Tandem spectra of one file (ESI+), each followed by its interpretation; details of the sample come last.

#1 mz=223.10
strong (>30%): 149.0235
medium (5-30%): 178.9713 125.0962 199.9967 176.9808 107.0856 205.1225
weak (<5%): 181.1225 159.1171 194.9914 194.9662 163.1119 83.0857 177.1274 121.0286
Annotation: Small ions: 107.0856 C8H11+. No formula scored well. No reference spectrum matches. Retention 478 s.

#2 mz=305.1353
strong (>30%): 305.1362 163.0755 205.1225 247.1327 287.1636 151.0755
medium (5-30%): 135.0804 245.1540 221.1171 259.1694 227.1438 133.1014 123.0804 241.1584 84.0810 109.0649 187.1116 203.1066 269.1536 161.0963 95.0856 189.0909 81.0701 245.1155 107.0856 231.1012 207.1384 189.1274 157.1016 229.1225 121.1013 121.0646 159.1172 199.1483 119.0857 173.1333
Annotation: Small ions: 173.1333 C13H17+, 159.1172 C12H15+, 133.1014 C10H13+, 121.1013 C9H13+, 119.0857 C9H11+, 109.0649 C7H9O+, 107.0856 C8H11+, 95.0856 C7H11+, 84.0810 C5H10N+, 81.0701 C6H9+. No formula scored well. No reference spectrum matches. Retention 478 s.

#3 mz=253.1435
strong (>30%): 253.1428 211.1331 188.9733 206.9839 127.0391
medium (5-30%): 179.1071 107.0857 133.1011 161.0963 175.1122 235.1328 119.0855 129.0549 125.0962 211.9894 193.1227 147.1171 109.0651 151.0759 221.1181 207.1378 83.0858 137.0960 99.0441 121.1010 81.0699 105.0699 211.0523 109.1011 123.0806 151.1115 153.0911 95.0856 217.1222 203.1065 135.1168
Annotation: Small ions: 147.1171 C11H15+, 135.1168 C10H15+, 133.1011 C10H13+, 129.0549 C6H9O3+, 127.0391 C6H7O3+, 125.0962 C8H13O+, 123.0806 C8H11O+, 121.1010 C9H13+, 119.0855 C9H11+, 109.1011 C8H13+, 109.0651 C7H9O+, 107.0857 C8H11+, 105.0699 C8H9+, 95.0856 C7H11+, 83.0858 C6H11+, 81.0699 C6H9+. No formula scored well. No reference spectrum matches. Retention 480 s.

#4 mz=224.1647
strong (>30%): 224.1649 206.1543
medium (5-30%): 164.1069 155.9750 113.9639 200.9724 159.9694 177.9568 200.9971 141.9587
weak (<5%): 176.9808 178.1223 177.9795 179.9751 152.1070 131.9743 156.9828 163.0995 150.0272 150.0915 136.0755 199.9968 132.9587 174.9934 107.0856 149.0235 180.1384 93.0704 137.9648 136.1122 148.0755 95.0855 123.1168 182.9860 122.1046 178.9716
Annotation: No formula scored well. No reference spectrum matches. Retention 481 s.

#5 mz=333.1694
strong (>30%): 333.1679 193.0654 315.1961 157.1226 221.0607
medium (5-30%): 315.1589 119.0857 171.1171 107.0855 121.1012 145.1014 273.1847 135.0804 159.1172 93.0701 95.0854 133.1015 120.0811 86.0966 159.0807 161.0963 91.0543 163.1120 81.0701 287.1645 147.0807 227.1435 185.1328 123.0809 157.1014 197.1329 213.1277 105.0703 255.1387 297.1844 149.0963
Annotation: Small ions: 171.1171 C13H15+, 163.1120 C11H15O+, 159.1172 C12H15+, 157.1226 C9H17O2+, 157.1014 C12H13+, 149.0963 C10H13O+, 145.1014 C11H13+, 133.1015 C10H13+, 123.0809 C8H11O+, 121.1012 C9H13+, 120.0811 C8H10N+, 119.0857 C9H11+, 107.0855 C8H11+, 105.0703 C8H9+, 95.0854 C7H11+, 93.0701 C7H9+, 91.0543 C7H7+, 86.0966 C5H12N+, 81.0701 C6H9+. No formula scored well. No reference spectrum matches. Retention 483 s.

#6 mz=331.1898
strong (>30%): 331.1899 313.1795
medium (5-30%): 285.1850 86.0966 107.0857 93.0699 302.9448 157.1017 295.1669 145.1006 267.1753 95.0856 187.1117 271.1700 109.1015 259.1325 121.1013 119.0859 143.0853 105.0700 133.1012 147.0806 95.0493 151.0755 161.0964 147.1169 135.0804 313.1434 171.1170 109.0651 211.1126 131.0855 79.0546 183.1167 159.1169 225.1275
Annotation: Small ions: 171.1170 C13H15+, 159.1169 C12H15+, 157.1017 C12H13+, 147.1169 C11H15+, 145.1006 C11H13+, 143.0853 C11H11+, 133.1012 C10H13+, 131.0855 C10H11+, 121.1013 C9H13+, 119.0859 C9H11+, 109.1015 C8H13+, 109.0651 C7H9O+, 107.0857 C8H11+, 105.0700 C8H9+, 95.0856 C7H11+, 95.0493 C6H7O+, 93.0699 C7H9+, 86.0966 C5H12N+, 79.0546 C6H7+. No formula scored well. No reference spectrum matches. Retention 489 s.

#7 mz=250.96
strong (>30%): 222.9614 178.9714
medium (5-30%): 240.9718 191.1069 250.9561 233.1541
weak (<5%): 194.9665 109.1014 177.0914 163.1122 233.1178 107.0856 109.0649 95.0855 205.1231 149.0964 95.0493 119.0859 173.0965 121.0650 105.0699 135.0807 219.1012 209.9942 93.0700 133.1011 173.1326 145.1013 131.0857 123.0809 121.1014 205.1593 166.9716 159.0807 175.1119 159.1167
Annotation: Likely inorganic or metal-containing ion. Estimated probability 0.80. Retention 490 s.

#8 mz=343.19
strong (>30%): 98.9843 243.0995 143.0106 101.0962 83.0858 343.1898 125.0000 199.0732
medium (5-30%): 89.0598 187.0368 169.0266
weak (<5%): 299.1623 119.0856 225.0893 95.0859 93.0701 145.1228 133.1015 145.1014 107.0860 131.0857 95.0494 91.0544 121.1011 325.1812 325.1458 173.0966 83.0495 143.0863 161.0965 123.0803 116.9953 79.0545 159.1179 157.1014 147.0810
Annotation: Small ions: 101.0962 C6H13O+, 89.0598 C4H9O2+, 83.0858 C6H11+. No formula scored well. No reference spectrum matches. Retention 491 s.

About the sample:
Species named by the depositors: Pseudonitzschia
Mass spectrometer: Q-Exactive
Extract: unfiltered
Setting: coastal seawater site
Material: coastal seawater dissolved organic matter
Project: Pseudonitzschia Metabolomes
